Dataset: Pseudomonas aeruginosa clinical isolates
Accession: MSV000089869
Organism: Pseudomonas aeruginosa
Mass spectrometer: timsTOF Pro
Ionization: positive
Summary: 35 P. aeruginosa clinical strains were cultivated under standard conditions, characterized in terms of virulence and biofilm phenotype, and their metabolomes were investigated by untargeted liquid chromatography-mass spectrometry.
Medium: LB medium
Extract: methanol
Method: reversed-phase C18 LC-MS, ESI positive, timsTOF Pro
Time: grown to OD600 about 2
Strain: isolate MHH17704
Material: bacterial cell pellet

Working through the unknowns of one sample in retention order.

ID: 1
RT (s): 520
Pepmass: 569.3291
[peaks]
(70.065 100) C4H8N+
(71.067 7)
(72.080 33) C4H10N+
(84.079 7)
(86.096 56) C5H12N+
(101.072 11) C4H9N2O+
(110.070 8)
(116.072 7) C5H10NO2+
(127.087 10) C6H11N2O+
(129.103 7) C6H13N2O+
(136.076 8) C8H10NO+
(141.101 12)
(147.113 8) C6H15N2O2+
(155.082 13) C7H11N2O2+
(155.119 10) C8H15N2O+
(169.098 5)
(186.125 34) C8H16N3O2+
(197.129 10) C10H17N2O2+
(214.119 11) C9H16N3O3+
(226.120 10) C10H16N3O3+
(229.155 7) C11H21N2O3+
(230.114 6) C9H16N3O4+
(262.140 11) C10H20N3O5+
(284.125 8)
(359.191 15) C13H28N4NaO6+
(397.208 5) C18H29N4O6+
(468.246 6) C21H34N5O7+
(569.327 10) C24H46N6NaO8+ (precursor)
Annotation: Ion formula probably C24H46N6NaO8+. This spectrum alone may not be enough to confirm it.
Chance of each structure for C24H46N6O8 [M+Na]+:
CC(=O)N(O)CCCCCNC(=O)CCC(=O)N(O)CCCCCNC(=O)CCC(=O)N(O)CCCCN 0.26
CC(=O)N(O)CCCCN=C(O)CCC(=O)N(O)CCCCCN=C(O)CCC(=O)N(O)CCCCCN 0.03
none of these 0.71

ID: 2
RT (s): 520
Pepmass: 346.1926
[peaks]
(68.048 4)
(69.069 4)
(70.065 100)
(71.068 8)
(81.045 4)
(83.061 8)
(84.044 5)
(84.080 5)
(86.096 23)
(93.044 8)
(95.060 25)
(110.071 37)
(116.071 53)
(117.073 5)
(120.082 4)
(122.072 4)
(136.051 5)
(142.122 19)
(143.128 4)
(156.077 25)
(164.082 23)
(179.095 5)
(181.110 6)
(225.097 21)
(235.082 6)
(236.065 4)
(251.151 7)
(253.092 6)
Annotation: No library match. Formula candidates: C19H25FN3O2+, score 0.22. By mass alone: 156.077 C6H10N3O2+, 116.071 C5H10NO2+, 110.071 C5H8N3+, 95.060 C5H7N2+, 93.044 C5H5N2+, 86.096 C5H12N+, 83.061 C4H7N2+, 70.065 C4H8N+. Possible markers: 110.071 (histidine immonium), 86.096 (leucine or isoleucine immonium), 70.065 (proline immonium).

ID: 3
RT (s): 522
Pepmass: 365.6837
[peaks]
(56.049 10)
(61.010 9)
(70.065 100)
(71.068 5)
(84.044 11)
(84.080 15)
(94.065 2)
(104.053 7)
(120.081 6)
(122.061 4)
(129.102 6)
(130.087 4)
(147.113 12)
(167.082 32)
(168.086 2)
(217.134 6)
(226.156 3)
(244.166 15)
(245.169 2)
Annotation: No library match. No formula scored well. By mass alone: 147.113 C6H15N2O2+, 129.102 C6H13N2O+, 120.081 C8H10N+, 84.080 C5H10N+, 84.044 C4H6NO+, 56.049 C3H6N+.

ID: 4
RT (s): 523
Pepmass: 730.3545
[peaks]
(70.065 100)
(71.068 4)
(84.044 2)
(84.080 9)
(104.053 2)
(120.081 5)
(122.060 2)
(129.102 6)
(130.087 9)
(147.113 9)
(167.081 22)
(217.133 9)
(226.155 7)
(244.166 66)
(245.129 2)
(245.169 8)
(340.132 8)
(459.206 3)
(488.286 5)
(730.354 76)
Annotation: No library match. Formula candidates: C37H52N3O12+, score 0.09. By mass alone: 167.081 C8H11N2O2+, 147.113 C6H15N2O2+, 130.087 C6H12NO2+, 129.102 C6H13N2O+, 120.081 C8H10N+, 84.080 C5H10N+, 70.065 C4H8N+. Possible markers: 70.065 (proline immonium).

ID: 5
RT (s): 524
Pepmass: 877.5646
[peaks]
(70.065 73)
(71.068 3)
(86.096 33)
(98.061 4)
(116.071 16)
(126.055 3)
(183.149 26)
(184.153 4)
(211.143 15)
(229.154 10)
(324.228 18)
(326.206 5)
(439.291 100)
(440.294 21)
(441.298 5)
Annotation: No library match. No formula scored well. By mass alone: 86.096 C5H12N+, 70.065 C4H8N+. Possible markers: 86.096 (leucine or isoleucine immonium), 70.065 (proline immonium).

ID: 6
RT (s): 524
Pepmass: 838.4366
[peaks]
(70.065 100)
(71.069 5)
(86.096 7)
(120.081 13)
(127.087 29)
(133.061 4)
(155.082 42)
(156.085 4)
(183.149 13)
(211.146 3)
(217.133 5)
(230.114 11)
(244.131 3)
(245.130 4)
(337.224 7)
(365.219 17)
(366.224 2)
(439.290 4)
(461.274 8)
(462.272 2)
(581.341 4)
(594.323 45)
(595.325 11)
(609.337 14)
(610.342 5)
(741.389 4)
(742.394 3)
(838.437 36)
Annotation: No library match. No formula scored well. By mass alone: 155.082 C7H11N2O2+, 127.087 C6H11N2O+, 120.081 C8H10N+.

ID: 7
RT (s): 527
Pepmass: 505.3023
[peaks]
(69.070 2)
(70.065 61) C4H8N+
(86.096 21) C5H12N+
(91.054 2)
(119.049 5) C8H7O+
(136.076 33) C8H10NO+
(137.079 3)
(183.150 2)
(229.155 100) C11H21N2O3+
(230.158 11)
(249.160 9) C14H21N2O2+
(250.163 2)
(277.155 2)
Annotation: [M+H]+ of C26H40N4O6; a weak lead is CCC(C)C(NC(=O)C1CCCN1C(=O)C(NC(=O)C(N)Cc1ccc(O)cc1)C(C)CC)C(=O)O or something close to it.

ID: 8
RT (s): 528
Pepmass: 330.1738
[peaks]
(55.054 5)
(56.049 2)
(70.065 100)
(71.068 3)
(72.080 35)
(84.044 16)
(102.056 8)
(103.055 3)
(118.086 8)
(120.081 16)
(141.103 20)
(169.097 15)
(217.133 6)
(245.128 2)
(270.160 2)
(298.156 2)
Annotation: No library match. Formula candidates: C16H28NO4S+, score 0.24. By mass alone: 141.103 C7H13N2O+, 120.081 C8H10N+, 118.086 C5H12NO2+, 102.056 C4H8NO2+, 84.044 C4H6NO+, 72.080 C4H10N+, 70.065 C4H8N+. Possible markers: 120.081 (phenylalanine immonium), 84.044 (glutamate or glutamine fragment), 70.065 (proline immonium).

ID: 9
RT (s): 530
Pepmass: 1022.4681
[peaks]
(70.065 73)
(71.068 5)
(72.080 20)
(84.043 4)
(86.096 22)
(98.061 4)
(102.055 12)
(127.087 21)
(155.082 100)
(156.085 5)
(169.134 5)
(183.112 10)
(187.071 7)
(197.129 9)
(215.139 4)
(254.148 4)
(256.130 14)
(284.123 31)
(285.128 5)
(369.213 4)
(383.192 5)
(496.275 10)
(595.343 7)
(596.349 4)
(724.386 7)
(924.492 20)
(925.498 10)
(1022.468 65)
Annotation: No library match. No formula scored well. Losses from the precursor: H3PO4 to 924.492. By mass alone: 169.134 C9H17N2O+, 155.082 C7H11N2O2+, 127.087 C6H11N2O+, 102.055 C4H8NO2+, 86.096 C5H12N+, 70.065 C4H8N+. Possible markers: 86.096 (leucine or isoleucine immonium), 70.065 (proline immonium).

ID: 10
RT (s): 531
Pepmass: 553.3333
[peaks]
(70.065 97) C4H8N+
(71.068 5)
(84.043 2)
(86.096 30) C5H12N+
(87.055 6) C3H7N2O+
(87.099 2)
(96.082 3)
(98.023 6)
(98.059 3)
(98.097 3)
(113.108 2)
(116.072 2)
(126.055 3)
(138.091 3)
(141.102 3)
(155.118 7) C8H15N2O+
(195.113 3)
(200.139 15) C9H18N3O2+
(201.125 3)
(228.134 12)
(229.155 31) C11H21N2O3+
(230.158 4)
(325.187 2)
(326.208 100) C16H28N3O4+
(327.212 15)
Annotation: [M+H]+ of C26H44N6O7; a weak lead is CCC(C)C(NC(=O)C(N)CC(N)=O)C(=O)N1CCCC1C(=O)N1CCCC1C(=O)NC(CC(C)C)C(=O)O or something close to it. Class: Polypeptides.
Chance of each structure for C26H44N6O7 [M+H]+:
CCC(C)C(NC(=O)C(N)CC(N)=O)C(=O)N1CCCC1C(=O)N1CCCC1C(=O)NC(CC(C)C)C(=O)O 0.30
CCC(C)C(NC(=O)C1CCCN1C(=O)C1CCCN1C(=O)C(NC(=O)C(N)CC(N)=O)C(C)CC)C(=O)O (in silico) 0.10
none of these 0.60

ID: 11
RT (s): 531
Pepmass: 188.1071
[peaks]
(65.038 1)
(68.013 3) C3H2NO+
(69.016 1)
(89.038 1)
(90.046 1)
(92.050 4) C6H6N+ loss of C6H8O
(103.054 1) C8H7+ loss of C4H7NO
(105.045 1)
(115.053 1)
(116.050 1)
(117.057 1)
(118.063 1)
(120.045 6) C7H6NO+ loss of C5H8
(127.056 1)
(130.065 11) C9H8N+ loss of C3H6O
(131.051 1)
(131.069 2)
(143.073 1)
(146.062 1)
(158.060 3) C10H8NO+ loss of C2H6
(159.068 23) C10H9NO+•
(160.072 2)
(171.091 1)
(172.077 1)
(188.108 100) C12H14NO+ (precursor)
Annotation: [M+H]+ of C12H13NO, probably 2-propylquinolin-4-ol, CCCc1cc(=O)c2ccccc2[nH]1. Class: Quinolines and derivatives.
Chance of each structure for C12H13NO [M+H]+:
2-propylquinolin-4-ol, CCCc1cc(=O)c2ccccc2[nH]1 0.74
none of these 0.26

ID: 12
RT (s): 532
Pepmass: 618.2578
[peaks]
(56.050 13) C3H6N+
(70.065 100) C4H8N+
(71.068 6)
(72.080 4) C4H10N+
(84.045 21) C4H6NO+
(86.096 8) C5H12N+
(116.071 24) C5H10NO2+
(120.080 10) C8H10N+
(124.086 5)
(129.102 5) C6H13N2O+
(130.050 4)
(152.082 6) C7H10N3O+
(155.082 6) C7H11N2O2+
(167.081 18) C8H11N2O2+
(178.049 5)
(195.076 12) C9H11N2O3+
(211.145 5)
(217.134 70) C13H17N2O+
(218.137 10)
(245.128 21) C14H17N2O2+
(259.075 15) C10H15N2O4S+
(328.133 5)
(329.134 4)
(341.185 4)
(356.130 5)
(360.191 12) C11H30N5O6S+
(475.199 11)
(503.196 4) C24H31N4O6S+
Annotation: Likely formula C29H39N5O8S ([M+H]+, ion C29H40N5O8S+).

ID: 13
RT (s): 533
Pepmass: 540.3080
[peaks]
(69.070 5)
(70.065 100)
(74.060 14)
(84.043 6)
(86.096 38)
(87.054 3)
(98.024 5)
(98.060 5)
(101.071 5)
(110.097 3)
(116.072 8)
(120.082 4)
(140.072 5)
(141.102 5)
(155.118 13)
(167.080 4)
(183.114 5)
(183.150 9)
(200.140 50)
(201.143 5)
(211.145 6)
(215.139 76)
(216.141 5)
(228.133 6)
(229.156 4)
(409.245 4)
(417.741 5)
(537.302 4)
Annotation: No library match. No formula scored well. By mass alone: 155.118 C8H15N2O+, 86.096 C5H12N+, 74.060 C3H8NO+, 70.065 C4H8N+, 69.070 C5H9+. Possible markers: 86.096 (leucine or isoleucine immonium), 70.065 (proline immonium).

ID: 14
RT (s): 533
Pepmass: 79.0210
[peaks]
(46.994 8) CH3S+ loss of CH4O
(48.973 3)
(50.988 2)
(59.976 3)
(61.011 10) C2H5S+ loss of H2O
(62.019 9)
(62.990 8) CH3OS+ loss of CH4
(63.997 100)
(79.021 31) C2H7OS+ (precursor)
Annotation: [M+H]+ of C2H6OS, probably Dimethyl sulfoxide, C[S+](C)[O-].
Chance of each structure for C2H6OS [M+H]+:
Dimethyl sulfoxide, C[S+](C)[O-] 0.78
none of these 0.22

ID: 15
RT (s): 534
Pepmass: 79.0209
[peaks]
(45.986 4)
(46.994 6) CH3S+ loss of CH4O
(47.965 3)
(48.975 6) HOS+ loss of C2H6
(55.934 2)
(55.957 3)
(61.010 8) C2H5S+ loss of H2O
(62.018 12)
(62.989 7) CH3OS+ loss of CH4
(63.997 100)
(67.992 2)
(79.020 46)
Annotation: [M+H]+ of C2H6OS, probably Dimethyl sulfoxide, C[S+](C)[O-].
Chance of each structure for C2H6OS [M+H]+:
Dimethyl sulfoxide, C[S+](C)[O-] 0.78
none of these 0.22

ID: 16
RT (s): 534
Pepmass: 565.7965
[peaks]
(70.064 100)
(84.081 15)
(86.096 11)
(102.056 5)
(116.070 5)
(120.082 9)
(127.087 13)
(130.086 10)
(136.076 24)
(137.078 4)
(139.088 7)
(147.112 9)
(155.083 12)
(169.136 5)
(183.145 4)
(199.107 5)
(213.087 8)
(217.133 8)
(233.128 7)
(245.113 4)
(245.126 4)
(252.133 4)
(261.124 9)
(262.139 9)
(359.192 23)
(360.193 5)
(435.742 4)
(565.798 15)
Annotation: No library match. No formula scored well. By mass alone: 147.112 C6H15N2O2+, 136.076 C8H10NO+, 130.086 C6H12NO2+, 127.087 C6H11N2O+, 84.081 C5H10N+. Possible markers: 136.076 (tyrosine immonium), 84.081 (lysine or pipecolate immonium).

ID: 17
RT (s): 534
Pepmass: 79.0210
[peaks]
(46.994 6)
(48.973 4)
(61.010 17) C2H5S+ loss of H2O
(62.019 6)
(62.990 5) CH3OS+ loss of CH4
(63.997 100)
(64.974 3)
(79.021 38) C2H7OS+ (precursor)
Annotation: [M+H]+ of C2H6OS, probably Dimethyl sulfoxide, C[S+](C)[O-].
Chance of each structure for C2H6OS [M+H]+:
Dimethyl sulfoxide, C[S+](C)[O-] 0.78
none of these 0.22

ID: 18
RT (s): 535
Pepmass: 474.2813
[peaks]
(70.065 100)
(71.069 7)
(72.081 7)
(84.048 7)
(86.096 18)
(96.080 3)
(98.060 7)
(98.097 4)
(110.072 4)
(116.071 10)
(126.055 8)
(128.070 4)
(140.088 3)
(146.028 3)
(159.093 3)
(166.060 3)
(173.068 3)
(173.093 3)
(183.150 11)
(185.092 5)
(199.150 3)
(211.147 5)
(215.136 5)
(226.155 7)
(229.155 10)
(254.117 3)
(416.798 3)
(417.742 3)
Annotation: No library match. Formula candidates: C22H40N3O8+, score 0.14. By mass alone: 126.055 C6H8NO2+, 116.071 C5H10NO2+, 98.060 C5H8NO+, 86.096 C5H12N+, 72.081 C4H10N+, 70.065 C4H8N+. Possible markers: 86.096 (leucine or isoleucine immonium), 70.065 (proline immonium).

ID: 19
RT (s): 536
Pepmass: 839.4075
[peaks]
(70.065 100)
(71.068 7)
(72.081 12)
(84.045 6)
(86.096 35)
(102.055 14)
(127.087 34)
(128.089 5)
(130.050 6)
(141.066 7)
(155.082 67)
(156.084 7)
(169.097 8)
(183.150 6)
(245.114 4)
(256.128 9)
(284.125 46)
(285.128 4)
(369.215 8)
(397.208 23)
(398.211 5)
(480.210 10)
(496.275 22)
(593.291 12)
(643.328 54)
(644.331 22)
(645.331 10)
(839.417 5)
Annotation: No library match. No formula scored well. By mass alone: 169.097 C8H13N2O2+, 155.082 C7H11N2O2+, 141.066 C6H9N2O2+, 130.050 C5H8NO3+, 127.087 C6H11N2O+, 102.055 C4H8NO2+, 86.096 C5H12N+, 84.045 C4H6NO+, 72.081 C4H10N+, 70.065 C4H8N+. Possible markers: 86.096 (leucine or isoleucine immonium), 70.065 (proline immonium).
